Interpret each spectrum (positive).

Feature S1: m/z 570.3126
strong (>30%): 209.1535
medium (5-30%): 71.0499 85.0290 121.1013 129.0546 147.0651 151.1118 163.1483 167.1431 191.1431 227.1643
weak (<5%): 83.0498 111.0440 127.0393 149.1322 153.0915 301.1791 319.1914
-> Tentative composition C25H48NO13+. Eluted at 3.5 min.
Peak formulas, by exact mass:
  71.0499: C4H7O+
  83.0498: C5H7O+
  85.0290: C4H5O2+
  121.1013: C9H13+
  129.0546: C6H9O3+
  147.0651: C6H11O4+
  151.1118: C10H15O+
  153.0915: C9H13O2+
  163.1483: C12H19+
  167.1431: C11H19O+
  191.1431: C13H19O+
  209.1535: C13H21O2+
  227.1643: C13H23O3+

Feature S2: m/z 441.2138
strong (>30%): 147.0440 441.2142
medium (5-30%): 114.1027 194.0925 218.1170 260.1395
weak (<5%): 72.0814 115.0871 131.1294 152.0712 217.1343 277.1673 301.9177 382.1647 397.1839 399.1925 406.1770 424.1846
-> Tentative composition C23H29N4O5+. Eluted at 3.5 min.
Peak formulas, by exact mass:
  72.0814: C4H10N+
  114.1027: C5H12N3+
  115.0871: C5H11N2O+
  131.1294: C5H15N4+
  147.0440: C9H7O2+
  152.0712: C8H10NO2+
  194.0925: C9H12N3O2+
  217.1343: C13H17N2O+
  218.1170: C13H16NO2+
  260.1395: C14H18N3O2+
  277.1673: C16H23NO3+•
  382.1647: C22H24NO5+
  399.1925: C22H27N2O5+
  406.1770: C23H24N3O4+
  441.2142: precursor

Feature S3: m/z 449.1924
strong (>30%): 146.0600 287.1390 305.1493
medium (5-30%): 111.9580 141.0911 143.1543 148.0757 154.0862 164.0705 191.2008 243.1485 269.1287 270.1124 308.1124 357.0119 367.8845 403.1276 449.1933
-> Tentative composition C22H29N2O8+. Eluted at 3.5 min.
Peak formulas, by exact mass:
  141.0911: C8H13O2+
  143.1543: C8H19N2+
  146.0600: C9H8NO+
  148.0757: C9H10NO+
  154.0862: C8H12NO2+
  164.0705: C9H10NO2+
  243.1485: C15H19N2O+
  269.1287: C16H17N2O2+
  270.1124: C16H16NO3+
  287.1390: C16H19N2O3+
  305.1493: C16H21N2O4+
  308.1124: C15H18NO6+
  449.1933: precursor

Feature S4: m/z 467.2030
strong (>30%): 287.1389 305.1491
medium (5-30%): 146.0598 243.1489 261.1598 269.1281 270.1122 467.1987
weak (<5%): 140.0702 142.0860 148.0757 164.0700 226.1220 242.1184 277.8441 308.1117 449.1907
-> Likely formula C22H30N2O9 ([M+H]+, ion C22H31N2O9+). Eluted at 3.5 min.
Peak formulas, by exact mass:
  146.0598: C9H8NO+
  148.0757: C9H10NO+
  164.0700: C9H10NO2+
  242.1184: C15H16NO2+
  243.1489: C15H19N2O+
  261.1598: C15H21N2O2+
  269.1281: C16H17N2O2+
  270.1122: C16H16NO3+
  287.1389: C16H19N2O3+
  305.1491: C16H21N2O4+
  467.1987: precursor

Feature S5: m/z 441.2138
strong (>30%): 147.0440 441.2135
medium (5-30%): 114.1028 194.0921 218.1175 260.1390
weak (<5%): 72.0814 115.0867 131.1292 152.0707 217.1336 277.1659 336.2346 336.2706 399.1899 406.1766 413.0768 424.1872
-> Tentative composition C23H29N4O5+. Eluted at 3.5 min.
Peak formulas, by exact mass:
  72.0814: C4H10N+
  114.1028: C5H12N3+
  115.0867: C5H11N2O+
  131.1292: C5H15N4+
  147.0440: C9H7O2+
  194.0921: C9H12N3O2+
  217.1336: C13H17N2O+
  218.1175: C13H16NO2+
  260.1390: C14H18N3O2+
  277.1659: C14H21N4O2+
  424.1872: C23H26N3O5+
  441.2135: precursor

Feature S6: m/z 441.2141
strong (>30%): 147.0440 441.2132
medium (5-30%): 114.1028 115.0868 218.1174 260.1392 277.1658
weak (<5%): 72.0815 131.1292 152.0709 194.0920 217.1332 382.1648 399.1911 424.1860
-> Tentative composition C23H29N4O5+. Eluted at 3.5 min.
Peak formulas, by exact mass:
  72.0815: C4H10N+
  114.1028: C5H12N3+
  115.0868: C5H11N2O+
  131.1292: C5H15N4+
  147.0440: C9H7O2+
  194.0920: C9H12N3O2+
  217.1332: C13H17N2O+
  218.1174: C13H16NO2+
  260.1392: C14H18N3O2+
  277.1658: C14H21N4O2+
  382.1648: C22H24NO5+
  399.1911: C22H27N2O5+
  424.1860: C23H26N3O5+
  441.2132: precursor

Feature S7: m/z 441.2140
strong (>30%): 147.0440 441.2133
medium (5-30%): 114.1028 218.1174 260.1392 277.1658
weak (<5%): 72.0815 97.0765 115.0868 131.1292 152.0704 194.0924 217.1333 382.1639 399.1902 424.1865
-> Tentative composition C23H29N4O5+. Eluted at 3.5 min.
Peak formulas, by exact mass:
  72.0815: C4H10N+
  114.1028: C5H12N3+
  115.0868: C5H11N2O+
  131.1292: C5H15N4+
  147.0440: C9H7O2+
  194.0924: C9H12N3O2+
  217.1333: C13H17N2O+
  218.1174: C13H16NO2+
  260.1392: C14H18N3O2+
  277.1658: C14H21N4O2+
  424.1865: C23H26N3O5+
  441.2133: precursor

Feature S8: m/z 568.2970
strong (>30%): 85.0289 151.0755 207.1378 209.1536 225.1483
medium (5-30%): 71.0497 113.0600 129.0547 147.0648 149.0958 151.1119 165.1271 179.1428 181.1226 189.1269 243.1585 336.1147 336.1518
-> Likely formula C25H42O13 ([M+NH4]+, ion C25H46NO13+). Eluted at 3.5 min.
Peak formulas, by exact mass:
  71.0497: C4H7O+
  85.0289: C4H5O2+
  113.0600: C6H9O2+
  129.0547: C6H9O3+
  147.0648: C6H11O4+
  149.0958: C10H13O+
  151.0755: C9H11O2+
  151.1119: C10H15O+
  165.1271: C11H17O+
  179.1428: C12H19O+
  181.1226: C11H17O2+
  189.1269: C13H17O+
  207.1378: C13H19O2+
  209.1536: C13H21O2+
  225.1483: C13H21O3+
  243.1585: C13H23O4+

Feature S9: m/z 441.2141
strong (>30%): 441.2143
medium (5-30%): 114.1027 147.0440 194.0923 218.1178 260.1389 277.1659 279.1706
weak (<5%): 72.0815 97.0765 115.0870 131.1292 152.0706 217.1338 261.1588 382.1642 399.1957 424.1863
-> Tentative composition C23H29N4O5+. Eluted at 3.5 min.
Peak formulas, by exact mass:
  72.0815: C4H10N+
  97.0765: C5H9N2+
  114.1027: C5H12N3+
  115.0870: C5H11N2O+
  131.1292: C5H15N4+
  147.0440: C9H7O2+
  152.0706: C8H10NO2+
  194.0923: C9H12N3O2+
  217.1338: C13H17N2O+
  218.1178: C13H16NO2+
  260.1389: C14H18N3O2+
  261.1588: C15H21N2O2+
  277.1659: C14H21N4O2+
  279.1706: C15H23N2O3+
  382.1642: C22H24NO5+
  424.1863: C23H26N3O5+
  441.2143: precursor

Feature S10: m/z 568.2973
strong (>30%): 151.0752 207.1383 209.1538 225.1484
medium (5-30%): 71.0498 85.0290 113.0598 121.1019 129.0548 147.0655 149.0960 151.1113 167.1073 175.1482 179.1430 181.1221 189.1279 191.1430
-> Likely formula C25H42O13 ([M+NH4]+, ion C25H46NO13+). Eluted at 3.5 min.
Peak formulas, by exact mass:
  71.0498: C4H7O+
  85.0290: C4H5O2+
  113.0598: C6H9O2+
  121.1019: C9H13+
  129.0548: C6H9O3+
  147.0655: C6H11O4+
  149.0960: C10H13O+
  151.0752: C9H11O2+
  151.1113: C10H15O+
  167.1073: C10H15O2+
  175.1482: C13H19+
  179.1430: C12H19O+
  181.1221: C11H17O2+
  189.1279: C13H17O+
  191.1430: C13H19O+
  207.1383: C13H19O2+
  209.1538: C13H21O2+
  225.1484: C13H21O3+

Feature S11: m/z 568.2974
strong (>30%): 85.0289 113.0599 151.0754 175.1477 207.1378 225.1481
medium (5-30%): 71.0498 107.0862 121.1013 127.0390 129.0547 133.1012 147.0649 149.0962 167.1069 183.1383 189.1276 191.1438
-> Likely formula C25H42O13 ([M+NH4]+, ion C25H46NO13+). Eluted at 3.6 min.
Peak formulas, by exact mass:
  71.0498: C4H7O+
  85.0289: C4H5O2+
  107.0862: C8H11+
  113.0599: C6H9O2+
  121.1013: C9H13+
  127.0390: C6H7O3+
  129.0547: C6H9O3+
  133.1012: C10H13+
  147.0649: C6H11O4+
  149.0962: C10H13O+
  151.0754: C9H11O2+
  167.1069: C10H15O2+
  175.1477: C13H19+
  183.1383: C11H19O2+
  189.1276: C13H17O+
  191.1438: C13H19O+
  207.1378: C13H19O2+
  225.1481: C13H21O3+

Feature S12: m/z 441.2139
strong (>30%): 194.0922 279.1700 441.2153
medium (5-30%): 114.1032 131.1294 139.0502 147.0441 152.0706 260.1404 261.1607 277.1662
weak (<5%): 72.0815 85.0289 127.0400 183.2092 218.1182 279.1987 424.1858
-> Fragments with one fitting formula: 152.0706 C8H10NO2+, 139.0502 C6H7N2O2+, 131.1294 C5H15N4+, 85.0289 C4H5O2+. Ranked ion formulas (unconfirmed): C23H29N4O5+, score 0.24. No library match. Eluted at 3.6 min.

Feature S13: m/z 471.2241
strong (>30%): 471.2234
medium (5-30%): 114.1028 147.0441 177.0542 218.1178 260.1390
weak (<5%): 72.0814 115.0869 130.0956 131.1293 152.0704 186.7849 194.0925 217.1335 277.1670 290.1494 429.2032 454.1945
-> Fragments with one fitting formula: 152.0704 C8H10NO2+, 131.1293 C5H15N4+, 115.0869 C5H11N2O+, 114.1028 C5H12N3+. Ranked ion formulas (unconfirmed): C24H31N4O6+, score 0.45. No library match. Eluted at 3.6 min.

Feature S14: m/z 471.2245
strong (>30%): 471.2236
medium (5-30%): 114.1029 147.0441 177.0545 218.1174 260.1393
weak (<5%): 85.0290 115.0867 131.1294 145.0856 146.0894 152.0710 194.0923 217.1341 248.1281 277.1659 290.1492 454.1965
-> Fragments with one fitting formula: 152.0710 C8H10NO2+, 145.0856 C7H13O3+, 131.1294 C5H15N4+, 115.0867 C5H11N2O+, 114.1029 C5H12N3+. Ranked ion formulas (unconfirmed): C24H31N4O6+, score 0.17. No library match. Eluted at 3.6 min.

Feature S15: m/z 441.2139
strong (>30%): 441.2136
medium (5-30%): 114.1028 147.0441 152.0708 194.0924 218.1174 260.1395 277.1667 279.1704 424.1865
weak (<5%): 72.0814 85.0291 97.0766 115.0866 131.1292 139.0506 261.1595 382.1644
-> Tentative composition C23H29N4O5+. Eluted at 3.6 min.
Peak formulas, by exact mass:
  72.0814: C4H10N+
  85.0291: C4H5O2+
  97.0766: C5H9N2+
  114.1028: C5H12N3+
  115.0866: C5H11N2O+
  131.1292: C5H15N4+
  139.0506: C6H7N2O2+
  147.0441: C9H7O2+
  152.0708: C8H10NO2+
  194.0924: C9H12N3O2+
  218.1174: C13H16NO2+
  260.1395: C14H18N3O2+
  261.1595: C15H21N2O2+
  277.1667: C14H21N4O2+
  279.1704: C15H23N2O3+
  382.1644: C22H24NO5+
  424.1865: C23H26N3O5+
  441.2136: precursor

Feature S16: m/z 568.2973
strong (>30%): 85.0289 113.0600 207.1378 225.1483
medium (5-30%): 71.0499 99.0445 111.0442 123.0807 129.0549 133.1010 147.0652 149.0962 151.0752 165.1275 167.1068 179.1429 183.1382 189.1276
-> Likely formula C25H42O13 ([M+NH4]+, ion C25H46NO13+). Eluted at 3.6 min.
Peak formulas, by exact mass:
  71.0499: C4H7O+
  85.0289: C4H5O2+
  99.0445: C5H7O2+
  111.0442: C6H7O2+
  113.0600: C6H9O2+
  123.0807: C8H11O+
  129.0549: C6H9O3+
  133.1010: C10H13+
  147.0652: C6H11O4+
  149.0962: C10H13O+
  151.0752: C9H11O2+
  165.1275: C11H17O+
  167.1068: C10H15O2+
  179.1429: C12H19O+
  183.1382: C11H19O2+
  189.1276: C13H17O+
  207.1378: C13H19O2+
  225.1483: C13H21O3+

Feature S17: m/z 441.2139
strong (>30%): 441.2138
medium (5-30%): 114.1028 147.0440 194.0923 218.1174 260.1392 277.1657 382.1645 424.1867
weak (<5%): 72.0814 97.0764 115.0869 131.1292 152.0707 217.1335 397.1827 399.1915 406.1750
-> Tentative composition C23H29N4O5+. Eluted at 3.6 min.
Peak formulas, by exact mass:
  72.0814: C4H10N+
  114.1028: C5H12N3+
  115.0869: C5H11N2O+
  131.1292: C5H15N4+
  147.0440: C9H7O2+
  152.0707: C8H10NO2+
  194.0923: C9H12N3O2+
  217.1335: C13H17N2O+
  218.1174: C13H16NO2+
  260.1392: C14H18N3O2+
  277.1657: C14H21N4O2+
  382.1645: C22H24NO5+
  399.1915: C22H27N2O5+
  424.1867: C23H26N3O5+
  441.2138: precursor

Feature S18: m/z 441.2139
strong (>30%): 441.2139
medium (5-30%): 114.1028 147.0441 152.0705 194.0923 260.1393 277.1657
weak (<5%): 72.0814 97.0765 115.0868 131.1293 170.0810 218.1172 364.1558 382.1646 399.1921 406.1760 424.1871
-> Tentative composition C23H29N4O5+. Eluted at 3.6 min.
Peak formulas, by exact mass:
  72.0814: C4H10N+
  97.0765: C5H9N2+
  114.1028: C5H12N3+
  115.0868: C5H11N2O+
  131.1293: C5H15N4+
  147.0441: C9H7O2+
  152.0705: C8H10NO2+
  170.0810: C8H12NO3+
  194.0923: C9H12N3O2+
  218.1172: C13H16NO2+
  260.1393: C14H18N3O2+
  277.1657: C14H21N4O2+
  382.1646: C22H24NO5+
  399.1921: C22H27N2O5+
  406.1760: C23H24N3O4+
  424.1871: C23H26N3O5+
  441.2139: precursor

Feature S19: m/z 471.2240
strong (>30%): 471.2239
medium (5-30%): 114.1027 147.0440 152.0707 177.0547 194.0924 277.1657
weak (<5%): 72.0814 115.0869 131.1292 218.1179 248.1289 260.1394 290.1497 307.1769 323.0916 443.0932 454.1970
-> Neutral losses: NH3 to 454.1970. Ranked ion formulas (unconfirmed): C24H31N4O6+, score 0.66. Assuming C24H31N4O6+: peaks explained: 454.1970 C24H28N3O6+, 323.0916 C19H15O5+, 307.1769 C15H23N4O3+, 290.1497 C15H20N3O3+, 277.1657 C14H21N4O2+, 260.1394 C14H18N3O2+, 248.1289 C14H18NO3+, 218.1179 C13H16NO2+, 194.0924 C9H12N3O2+, 177.0547 C10H9O3+, 152.0707 C8H10NO2+, 147.0440 C9H7O2+, 131.1292 C5H15N4+, 115.0869 C5H11N2O+, 114.1027 C5H12N3+, 72.0814 C4H10N+. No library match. Eluted at 3.6 min.

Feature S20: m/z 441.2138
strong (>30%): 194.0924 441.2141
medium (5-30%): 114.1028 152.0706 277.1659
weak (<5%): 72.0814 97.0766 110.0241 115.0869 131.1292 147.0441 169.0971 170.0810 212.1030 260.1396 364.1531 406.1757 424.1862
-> Fragments with one fitting formula: 170.0810 C8H12NO3+, 152.0706 C8H10NO2+, 131.1292 C5H15N4+, 114.1028 C5H12N3+. Ranked ion formulas (unconfirmed): C23H29N4O5+, score 0.34. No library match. Eluted at 3.6 min.

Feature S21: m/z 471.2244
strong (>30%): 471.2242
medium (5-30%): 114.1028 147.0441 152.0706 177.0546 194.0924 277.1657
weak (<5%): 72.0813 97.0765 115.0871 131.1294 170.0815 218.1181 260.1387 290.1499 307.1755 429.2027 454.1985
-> Neutral losses: NH3 to 454.1985. Fragments with one fitting formula: 170.0815 C8H12NO3+, 152.0706 C8H10NO2+, 131.1294 C5H15N4+, 114.1028 C5H12N3+, 97.0765 C5H9N2+. Ranked ion formulas (unconfirmed): C24H31N4O6+, score 0.28. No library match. Eluted at 3.7 min.

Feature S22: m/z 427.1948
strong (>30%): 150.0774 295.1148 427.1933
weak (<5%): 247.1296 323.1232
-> Tentative composition C19H32NaO9+. This scan alone may not settle the call. Eluted at 3.7 min.

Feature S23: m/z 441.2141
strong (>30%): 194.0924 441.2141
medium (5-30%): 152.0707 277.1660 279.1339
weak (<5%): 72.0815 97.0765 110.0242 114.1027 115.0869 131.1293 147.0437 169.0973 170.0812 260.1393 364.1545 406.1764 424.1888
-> Fragments with one fitting formula: 170.0812 C8H12NO3+, 152.0707 C8H10NO2+, 131.1293 C5H15N4+, 114.1027 C5H12N3+. Ranked ion formulas (unconfirmed): C23H29N4O5+, score 0.20. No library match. Eluted at 3.7 min.

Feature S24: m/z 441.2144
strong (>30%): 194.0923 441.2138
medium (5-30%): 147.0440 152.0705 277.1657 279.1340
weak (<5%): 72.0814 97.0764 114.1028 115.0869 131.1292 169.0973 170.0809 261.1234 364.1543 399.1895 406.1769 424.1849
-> Fragments with one fitting formula: 170.0809 C8H12NO3+, 169.0973 C8H13N2O2+, 152.0705 C8H10NO2+, 131.1292 C5H15N4+, 114.1028 C5H12N3+, 97.0764 C5H9N2+. Ranked ion formulas (unconfirmed): C23H29N4O5+, score 0.17. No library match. Eluted at 3.7 min.

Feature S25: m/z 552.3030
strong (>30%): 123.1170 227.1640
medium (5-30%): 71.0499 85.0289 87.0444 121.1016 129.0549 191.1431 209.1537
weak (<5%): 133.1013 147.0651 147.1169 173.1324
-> Likely formula C25H42O12 ([M+NH4]+, ion C25H46NO12+). This scan alone may not settle the call. Eluted at 3.7 min.
Peak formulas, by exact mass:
  71.0499: C4H7O+
  85.0289: C4H5O2+
  87.0444: C4H7O2+
  121.1016: C9H13+
  123.1170: C9H15+
  129.0549: C6H9O3+
  191.1431: C13H19O+
  209.1537: C13H21O2+
  227.1640: C13H23O3+

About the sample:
Organism or sample type: Praecereus saxicola
Instrument: Orbitrap Fusion
Run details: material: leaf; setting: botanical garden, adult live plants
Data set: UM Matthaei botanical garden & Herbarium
